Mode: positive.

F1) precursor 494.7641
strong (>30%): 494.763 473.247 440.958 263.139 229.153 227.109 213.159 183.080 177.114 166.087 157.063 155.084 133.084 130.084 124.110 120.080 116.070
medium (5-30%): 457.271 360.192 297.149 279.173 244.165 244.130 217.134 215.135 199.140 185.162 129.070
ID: Low-mass fragments fit 120.080 C8H10N+, 116.070 C5H10NO2+. Observed at 438 s.

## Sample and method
Organism or sample type: Photorhabdus
Instrument: impact
Study design: UPLC-HRMS screen of 30 entomopathogenic bacterial strains of the genera Xenorhabdus and Photorhabdus. Culture extracts of each strain were measured alongside blanks and medium controls to compare their metabolite profiles.
Preparation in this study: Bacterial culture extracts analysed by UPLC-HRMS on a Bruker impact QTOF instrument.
Data set: Xenorhabdus Photorhabdus GoetheUni
